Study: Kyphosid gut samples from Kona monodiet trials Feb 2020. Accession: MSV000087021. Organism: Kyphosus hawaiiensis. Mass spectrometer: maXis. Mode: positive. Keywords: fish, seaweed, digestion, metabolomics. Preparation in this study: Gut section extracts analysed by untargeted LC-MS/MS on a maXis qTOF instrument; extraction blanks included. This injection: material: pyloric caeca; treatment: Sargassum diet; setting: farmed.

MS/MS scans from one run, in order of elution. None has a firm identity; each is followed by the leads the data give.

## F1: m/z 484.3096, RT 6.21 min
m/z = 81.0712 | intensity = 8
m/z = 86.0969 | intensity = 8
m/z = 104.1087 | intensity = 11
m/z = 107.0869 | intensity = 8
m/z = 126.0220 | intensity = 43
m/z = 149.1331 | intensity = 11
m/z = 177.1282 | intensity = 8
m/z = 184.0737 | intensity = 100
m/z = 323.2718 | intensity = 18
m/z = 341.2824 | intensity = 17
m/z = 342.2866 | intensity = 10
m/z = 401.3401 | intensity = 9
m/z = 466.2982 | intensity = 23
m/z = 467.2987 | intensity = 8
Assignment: Fragments with one fitting formula: 149.1331 C11H17+, 86.0969 C5H12N+. No formula scored well. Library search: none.

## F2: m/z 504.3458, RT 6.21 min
m/z = 86.0968 | intensity = 10 | annotation = C5H12N+
m/z = 104.1076 | intensity = 81 | annotation = C5H14NO+
m/z = 119.0859 | intensity = 17 | annotation = C9H11+
m/z = 121.1009 | intensity = 15 | annotation = C9H13+
m/z = 125.0015 | intensity = 20
m/z = 131.0871 | intensity = 12
m/z = 133.0997 | intensity = 12
m/z = 148.0043 | intensity = 79
m/z = 184.0740 | intensity = 100 | annotation = C5H15NO4P+
m/z = 330.2789 | intensity = 14
m/z = 361.2744 | intensity = 95 | annotation = C23H37O3+ (loss of C3H14NO3P)
m/z = 362.2778 | intensity = 26
m/z = 488.2780 | intensity = 40
m/z = 504.3413 | intensity = 46 | annotation = precursor
Assignment: Best ion formula, uncertain: C26H51NO6P+. Class: Glycerophospholipids.

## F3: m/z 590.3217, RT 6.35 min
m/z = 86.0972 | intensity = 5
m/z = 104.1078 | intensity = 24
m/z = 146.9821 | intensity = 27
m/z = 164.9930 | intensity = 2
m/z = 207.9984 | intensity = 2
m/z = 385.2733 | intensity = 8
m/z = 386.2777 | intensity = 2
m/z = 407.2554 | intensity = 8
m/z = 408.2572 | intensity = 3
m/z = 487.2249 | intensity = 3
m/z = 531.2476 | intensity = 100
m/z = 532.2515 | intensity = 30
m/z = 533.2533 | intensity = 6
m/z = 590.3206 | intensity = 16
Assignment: Ion formula C30H50NNaO7P+; adduct and structure open.

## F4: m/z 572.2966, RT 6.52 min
m/z = 88.0406 | intensity = 5
m/z = 98.9847 | intensity = 7 | annotation = H4O4P+
m/z = 104.1077 | intensity = 18 | annotation = C5H14NO+
m/z = 131.0856 | intensity = 7 | annotation = C10H11+
m/z = 133.1014 | intensity = 5 | annotation = C10H13+
m/z = 145.1018 | intensity = 6 | annotation = C11H13+
m/z = 173.0208 | intensity = 10 | annotation = C3H10O6P+
m/z = 184.0733 | intensity = 100 | annotation = C5H15NO4P+
m/z = 185.0757 | intensity = 7
m/z = 385.2737 | intensity = 26
m/z = 386.2760 | intensity = 6
m/z = 387.2889 | intensity = 31
m/z = 388.2932 | intensity = 9
m/z = 570.3549 | intensity = 14
Assignment: Tentatively the lipid LPS 22:5 (C28H46NO9P, [M+H]+).

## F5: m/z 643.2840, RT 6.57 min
m/z = 93.0701 | intensity = 4 | annotation = C7H9+
m/z = 105.0711 | intensity = 6 | annotation = C8H9+
m/z = 119.0860 | intensity = 7 | annotation = C9H11+
m/z = 131.0861 | intensity = 8 | annotation = C10H11+
m/z = 133.1015 | intensity = 6 | annotation = C10H13+
m/z = 184.0723 | intensity = 6
m/z = 265.0056 | intensity = 5
m/z = 283.0190 | intensity = 100 | annotation = C6H13NaO9P+
m/z = 284.0220 | intensity = 9
m/z = 361.2737 | intensity = 14 | annotation = C23H37O3+
m/z = 362.2752 | intensity = 4
m/z = 385.2734 | intensity = 65
m/z = 386.2774 | intensity = 12
m/z = 643.2843 | intensity = 14 | annotation = precursor
Assignment: Likely the lipid LPI 20:4 (C29H49O12P, [M+Na]+). A better scan would help confirm this.

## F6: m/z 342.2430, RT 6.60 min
m/z = 105.0686 | intensity = 4
m/z = 121.1021 | intensity = 4 | annotation = C9H13+
m/z = 122.0970 | intensity = 4 | annotation = C8H12N+
m/z = 131.0845 | intensity = 3
m/z = 134.0984 | intensity = 7
m/z = 146.0964 | intensity = 12 | annotation = C10H12N+ (loss of C12H20O2)
m/z = 159.1163 | intensity = 6 | annotation = C12H15+ (loss of C10H17NO2)
m/z = 175.1353 | intensity = 6 | annotation = C12H17N+•
m/z = 186.1250 | intensity = 3
m/z = 209.1263 | intensity = 4
m/z = 283.2668 | intensity = 4
m/z = 342.2428 | intensity = 100 | annotation = precursor
Assignment: C22H32NO2+; most likely C22H31NO2 as [M+H]+. No structure assigned.
Candidates for C22H31NO2 [M+H]+, with the chance of each: CC(=O)C1C(C#N)CC2C3CC=C4CC(O)CCC4(C)C3CCC21C 0.41 | CC1CN2C3C4=CCCC4CCC3C3(C)OC(=O)CCC34CCC1C24 0.06 | CCc1cccc(C=CC2C3CCCCC3CC3C(O)OC(C)C23)n1 0.06 | none of these 0.47

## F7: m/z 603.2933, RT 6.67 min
m/z = 104.1076 | intensity = 29
m/z = 107.0849 | intensity = 18 | annotation = C8H11+
m/z = 119.0876 | intensity = 19
m/z = 133.1017 | intensity = 18 | annotation = C10H13+
m/z = 146.9812 | intensity = 19
m/z = 155.0099 | intensity = 100
m/z = 189.1645 | intensity = 16 | annotation = C14H21+
m/z = 203.1783 | intensity = 19
m/z = 269.2254 | intensity = 24
m/z = 287.2372 | intensity = 39 | annotation = C20H31O+
m/z = 361.2721 | intensity = 19
m/z = 485.2655 | intensity = 53
m/z = 486.2658 | intensity = 17
m/z = 544.3348 | intensity = 35
Assignment: Best ion formula, uncertain: C34H44NaO8+.

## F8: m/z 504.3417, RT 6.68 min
m/z = 86.0985 | intensity = 6
m/z = 104.1074 | intensity = 30 | annotation = C5H14NO+
m/z = 146.9825 | intensity = 8 | annotation = C2H5NaO4P+
m/z = 155.0110 | intensity = 2
m/z = 184.0739 | intensity = 6
m/z = 335.2588 | intensity = 9 | annotation = C21H35O3+ (loss of C3H17NNaO3P)
m/z = 401.2423 | intensity = 3
m/z = 443.2528 | intensity = 19
m/z = 444.2498 | intensity = 4
m/z = 445.2691 | intensity = 100 | annotation = C21H43NaO6P+ (loss of C3H9N)
m/z = 446.2715 | intensity = 15
m/z = 447.2765 | intensity = 5
m/z = 459.2501 | intensity = 2
m/z = 504.3450 | intensity = 11 | annotation = precursor
Assignment: Tentatively the lipid LPC O-16:0 (C24H52NO6P, [M+Na]+).

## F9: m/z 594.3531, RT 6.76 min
m/z = 86.0982 | intensity = 6
m/z = 104.1076 | intensity = 44 | annotation = C5H14NO+
m/z = 125.0003 | intensity = 4
m/z = 146.9820 | intensity = 25 | annotation = C2H5NaO4P+
m/z = 184.0737 | intensity = 44
m/z = 207.9977 | intensity = 8
m/z = 389.3020 | intensity = 7
m/z = 411.2894 | intensity = 5
m/z = 507.2484 | intensity = 10 | annotation = C25H41NaO7P+ (loss of C5H13N)
m/z = 533.2631 | intensity = 4
m/z = 535.2801 | intensity = 100 | annotation = C27H45NaO7P+ (loss of C3H9N)
m/z = 536.2821 | intensity = 35
m/z = 537.2816 | intensity = 5
m/z = 594.3533 | intensity = 17 | annotation = precursor
Assignment: Tentatively the lipid LPC 22:4 (C30H54NO7P, [M+Na]+).

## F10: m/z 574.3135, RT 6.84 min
m/z = 93.0711 | intensity = 5 | annotation = C7H9+
m/z = 95.0863 | intensity = 7 | annotation = C7H11+
m/z = 104.1081 | intensity = 21 | annotation = C5H14NO+
m/z = 119.0864 | intensity = 6 | annotation = C9H11+
m/z = 125.0007 | intensity = 5 | annotation = C2H6O4P+
m/z = 155.0104 | intensity = 6 | annotation = C3H8O5P+
m/z = 173.0215 | intensity = 6 | annotation = C3H10O6P+
m/z = 184.0732 | intensity = 100 | annotation = C5H15NO4P+
m/z = 185.0762 | intensity = 5
m/z = 313.2737 | intensity = 20 | annotation = C19H37O3+
m/z = 387.2888 | intensity = 9
m/z = 389.3047 | intensity = 73 | annotation = C25H41O3+ (loss of C3H8NO6P)
m/z = 390.3091 | intensity = 21
m/z = 572.3721 | intensity = 17
Assignment: Tentatively the lipid LPS 22:4 (C28H48NO9P, [M+H]+).

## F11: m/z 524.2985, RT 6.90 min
m/z = 88.0397 | intensity = 3
m/z = 98.9850 | intensity = 5 | annotation = H4O4P+
m/z = 104.1081 | intensity = 18 | annotation = C5H14NO+
m/z = 125.0012 | intensity = 5 | annotation = C2H6O4P+
m/z = 155.0096 | intensity = 7
m/z = 173.0203 | intensity = 4
m/z = 184.0737 | intensity = 100 | annotation = C5H15NO4P+
m/z = 185.0775 | intensity = 7
m/z = 265.2515 | intensity = 7
m/z = 339.2887 | intensity = 38
m/z = 340.2909 | intensity = 10
m/z = 341.3023 | intensity = 4
m/z = 352.2857 | intensity = 8 | annotation = C21H38NO3+ (loss of C3H9O6P)
m/z = 522.3555 | intensity = 14
Assignment: C24H47NO9P+; most likely C24H46NO9P as [M+H]+. No structure assigned. Class: Glycerophospholipids.

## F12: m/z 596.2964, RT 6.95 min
m/z = 120.9696 | intensity = 13 | annotation = C2H2O4P+
m/z = 184.0727 | intensity = 82 | annotation = C9H12O4+•
m/z = 185.0766 | intensity = 8
m/z = 195.0054 | intensity = 12
m/z = 207.9975 | intensity = 45
m/z = 389.3047 | intensity = 24
m/z = 391.3148 | intensity = 8
m/z = 413.3037 | intensity = 11
m/z = 429.2974 | intensity = 17
m/z = 491.2498 | intensity = 20
m/z = 509.2632 | intensity = 100
m/z = 510.2661 | intensity = 31
m/z = 535.2804 | intensity = 7 | annotation = C27H45NaO7P+ (loss of CH3NO2)
m/z = 596.2967 | intensity = 45 | annotation = precursor
Assignment: Ion formula C28H48NNaO9P+; adduct and structure open. Class: Glycerophospholipids.

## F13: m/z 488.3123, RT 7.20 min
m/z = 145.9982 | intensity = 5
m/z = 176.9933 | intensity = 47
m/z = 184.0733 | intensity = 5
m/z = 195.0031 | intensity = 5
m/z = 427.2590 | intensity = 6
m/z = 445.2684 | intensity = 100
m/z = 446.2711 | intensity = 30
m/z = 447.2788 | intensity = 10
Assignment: Ion formula C23H48NNaO6P+; adduct and structure open.

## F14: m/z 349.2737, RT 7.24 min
m/z = 109.0661 | intensity = 5
m/z = 119.0859 | intensity = 2
m/z = 122.0731 | intensity = 2
m/z = 123.0804 | intensity = 13 | annotation = C8H11O+
m/z = 124.0852 | intensity = 2
m/z = 135.0801 | intensity = 3
m/z = 147.1175 | intensity = 1
m/z = 151.1164 | intensity = 2
m/z = 179.1429 | intensity = 100 | annotation = C12H19O+ (loss of C10H18O2)
m/z = 180.1470 | intensity = 13
m/z = 181.1474 | intensity = 2
m/z = 193.1583 | intensity = 3
m/z = 331.2620 | intensity = 3
m/z = 349.2724 | intensity = 23 | annotation = precursor
Assignment: [M+H]+ of C22H36O3; a weak lead is 12,15-Epoxy-13,14-dimethyleicosa-10,12,14-trienoic acid, CCCCCc1oc(C=CCCCCCCCCC(=O)O)c(C)c1C or something close to it.
Candidates for C22H36O3 [M+H]+, with the chance of each: 12,15-Epoxy-13,14-dimethyleicosa-10,12,14-trienoic acid, CCCCCc1oc(C=CCCCCCCCCC(=O)O)c(C)c1C 0.50 | 10-(4-octylfuran-3-yl)dec-8-enoic acid, CCCCCCCCc1cocc1CC=CCCCCCCC(=O)O 0.04 | none of these 0.46

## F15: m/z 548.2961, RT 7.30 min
m/z = 104.1081 | intensity = 11 | annotation = C5H14NO+
m/z = 120.9664 | intensity = 13
m/z = 184.0733 | intensity = 46
m/z = 189.9878 | intensity = 6 | annotation = C3H6NNaO5P+
m/z = 195.0025 | intensity = 14 | annotation = C3H9NaO6P+
m/z = 207.9987 | intensity = 24 | annotation = C3H8NNaO6P+
m/z = 341.3056 | intensity = 58 | annotation = C21H41O3+
m/z = 342.3085 | intensity = 15
m/z = 443.2537 | intensity = 27 | annotation = C21H41NaO6P+ (loss of C3H7NO3)
m/z = 444.2569 | intensity = 6
m/z = 461.2638 | intensity = 100 | annotation = C21H43NaO7P+ (loss of C3H5NO2)
m/z = 462.2678 | intensity = 20
m/z = 487.2794 | intensity = 9 | annotation = C23H45NaO7P+ (loss of CH3NO2)
m/z = 548.2952 | intensity = 25 | annotation = precursor
Assignment: Tentatively the lipid LPS 18:0 (C24H48NO9P, [M+Na]+).

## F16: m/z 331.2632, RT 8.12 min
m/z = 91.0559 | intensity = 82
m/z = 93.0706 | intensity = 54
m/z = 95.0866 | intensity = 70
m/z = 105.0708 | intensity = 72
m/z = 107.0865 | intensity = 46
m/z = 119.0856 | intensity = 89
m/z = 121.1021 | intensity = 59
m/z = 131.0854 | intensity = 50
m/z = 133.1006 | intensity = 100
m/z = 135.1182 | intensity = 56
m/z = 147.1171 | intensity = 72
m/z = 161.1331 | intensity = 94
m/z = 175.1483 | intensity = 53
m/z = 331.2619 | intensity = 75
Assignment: Fragments with one fitting formula: 161.1331 C12H17+, 147.1171 C11H15+, 131.0854 C10H11+, 119.0856 C9H11+, 105.0708 C8H9+, 93.0706 C7H9+. No formula scored well. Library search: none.

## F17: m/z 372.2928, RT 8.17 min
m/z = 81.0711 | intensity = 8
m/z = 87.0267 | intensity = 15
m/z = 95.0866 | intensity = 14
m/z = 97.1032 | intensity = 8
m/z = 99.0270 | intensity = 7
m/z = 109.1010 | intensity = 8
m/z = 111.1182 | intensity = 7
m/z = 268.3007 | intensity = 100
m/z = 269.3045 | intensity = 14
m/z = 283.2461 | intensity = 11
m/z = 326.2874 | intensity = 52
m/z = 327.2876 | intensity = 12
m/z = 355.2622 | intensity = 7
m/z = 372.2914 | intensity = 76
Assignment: Losses from the precursor: CH2O2 to 326.2874. Ranked ion formulas (unconfirmed): C21H42NO2S+ 0.73. The first would be C21H41NO2S as [M+H]+. Assuming C21H42NO2S+: fragments: 326.2874 C20H40NS+, 283.2461 C18H35S+, 268.3007 C18H38N+, 109.1010 C8H13+, 99.0270 C5H7S+, 95.0866 C7H11+, 87.0267 C4H7S+. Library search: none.

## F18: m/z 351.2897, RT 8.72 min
m/z = 81.0711 | intensity = 8 | annotation = C6H9+
m/z = 93.0717 | intensity = 13
m/z = 95.0864 | intensity = 9 | annotation = C7H11+
m/z = 107.0861 | intensity = 22 | annotation = C8H11+
m/z = 109.1016 | intensity = 14 | annotation = C8H13+
m/z = 121.1001 | intensity = 8
m/z = 123.0804 | intensity = 13 | annotation = C8H11O+
m/z = 163.1478 | intensity = 11 | annotation = C12H19+ (loss of C10H20O3)
m/z = 167.1437 | intensity = 17 | annotation = C11H19O+ (loss of C11H20O2)
m/z = 179.1431 | intensity = 12 | annotation = C12H19O+ (loss of C10H20O2)
m/z = 277.2191 | intensity = 11
m/z = 305.2827 | intensity = 12
m/z = 333.2776 | intensity = 36
m/z = 351.2889 | intensity = 100 | annotation = precursor
Assignment: Ion formula C22H39O3+; adduct and structure open.

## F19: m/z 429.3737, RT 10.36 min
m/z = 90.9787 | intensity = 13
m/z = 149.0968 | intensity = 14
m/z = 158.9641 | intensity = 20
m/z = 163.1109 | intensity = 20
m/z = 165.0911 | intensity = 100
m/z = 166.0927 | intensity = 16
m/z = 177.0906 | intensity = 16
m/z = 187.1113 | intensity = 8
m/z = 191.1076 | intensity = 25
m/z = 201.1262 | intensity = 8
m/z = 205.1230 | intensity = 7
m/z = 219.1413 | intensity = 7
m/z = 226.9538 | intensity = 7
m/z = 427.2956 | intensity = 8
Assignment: Fragments with one fitting formula: 149.0968 C10H13O+. Ranked ion formulas (unconfirmed): C29H49O2+ 0.31. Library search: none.

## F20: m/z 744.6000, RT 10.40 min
m/z = 252.2704 | intensity = 13
m/z = 253.2694 | intensity = 7
m/z = 264.2685 | intensity = 100 | annotation = C18H34N+
m/z = 265.2716 | intensity = 15
m/z = 282.2817 | intensity = 12
m/z = 283.2870 | intensity = 5
m/z = 300.2909 | intensity = 9 | annotation = C18H38NO2+
m/z = 534.5205 | intensity = 6
m/z = 535.5244 | intensity = 6 | annotation = C39H67+
m/z = 546.5248 | intensity = 37 | annotation = C36H68NO2+ (loss of C6H14O7)
m/z = 547.5264 | intensity = 14
m/z = 564.5331 | intensity = 22
m/z = 565.5345 | intensity = 9
m/z = 727.5928 | intensity = 5
Assignment: Tentatively the lipid HexCer 36:1;O3 (C42H81NO9, [M+H]+).

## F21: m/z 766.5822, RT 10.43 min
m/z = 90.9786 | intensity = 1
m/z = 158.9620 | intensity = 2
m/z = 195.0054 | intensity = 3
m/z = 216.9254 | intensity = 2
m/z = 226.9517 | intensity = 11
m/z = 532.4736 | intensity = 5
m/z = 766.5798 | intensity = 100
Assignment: Ion formula C42H81NNaO9+; adduct and structure open. This ion alone may not settle the call.

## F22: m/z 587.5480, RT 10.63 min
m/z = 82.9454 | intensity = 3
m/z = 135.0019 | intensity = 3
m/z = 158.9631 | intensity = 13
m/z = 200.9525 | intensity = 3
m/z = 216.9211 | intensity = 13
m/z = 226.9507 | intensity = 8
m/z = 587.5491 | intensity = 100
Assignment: Likely inorganic or metal-containing ion.

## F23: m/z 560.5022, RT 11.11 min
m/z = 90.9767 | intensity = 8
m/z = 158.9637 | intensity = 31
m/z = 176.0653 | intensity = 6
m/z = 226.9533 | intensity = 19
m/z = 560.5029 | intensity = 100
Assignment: Ion formula C34H67NNaO3+; adduct and structure open. This ion alone may not settle the call.

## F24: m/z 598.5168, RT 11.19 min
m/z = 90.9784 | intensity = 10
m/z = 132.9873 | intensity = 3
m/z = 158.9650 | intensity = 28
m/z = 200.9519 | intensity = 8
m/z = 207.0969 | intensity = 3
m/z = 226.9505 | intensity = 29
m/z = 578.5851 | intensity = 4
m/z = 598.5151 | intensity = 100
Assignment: Likely inorganic or metal-containing ion.

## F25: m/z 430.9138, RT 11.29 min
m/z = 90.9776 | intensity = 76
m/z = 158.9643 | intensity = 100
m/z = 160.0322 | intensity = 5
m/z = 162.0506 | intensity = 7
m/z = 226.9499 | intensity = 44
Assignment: Reads as salt cluster ion (C6H6O12Na7+).

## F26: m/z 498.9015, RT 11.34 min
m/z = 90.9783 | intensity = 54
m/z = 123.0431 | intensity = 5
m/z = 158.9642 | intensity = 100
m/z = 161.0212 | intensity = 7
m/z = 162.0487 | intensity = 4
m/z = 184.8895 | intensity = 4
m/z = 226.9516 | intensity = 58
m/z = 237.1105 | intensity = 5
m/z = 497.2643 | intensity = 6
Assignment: Reads as salt cluster ion (C7H3O10F6Na6+).

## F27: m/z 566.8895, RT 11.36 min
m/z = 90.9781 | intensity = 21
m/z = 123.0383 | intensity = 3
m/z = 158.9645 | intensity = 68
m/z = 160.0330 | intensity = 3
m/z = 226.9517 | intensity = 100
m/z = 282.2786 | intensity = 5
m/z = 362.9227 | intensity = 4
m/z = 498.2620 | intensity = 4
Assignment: Likely inorganic or metal-containing ion.

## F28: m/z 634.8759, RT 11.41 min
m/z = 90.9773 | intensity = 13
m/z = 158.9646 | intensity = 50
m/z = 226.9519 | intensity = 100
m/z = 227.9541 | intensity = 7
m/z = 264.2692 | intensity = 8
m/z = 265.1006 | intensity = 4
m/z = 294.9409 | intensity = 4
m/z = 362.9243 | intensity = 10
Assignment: Likely inorganic or metal-containing ion.

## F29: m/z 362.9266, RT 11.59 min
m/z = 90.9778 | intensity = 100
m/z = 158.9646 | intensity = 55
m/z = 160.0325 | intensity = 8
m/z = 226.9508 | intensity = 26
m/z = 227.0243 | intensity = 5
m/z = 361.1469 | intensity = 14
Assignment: Likely inorganic or metal-containing ion.
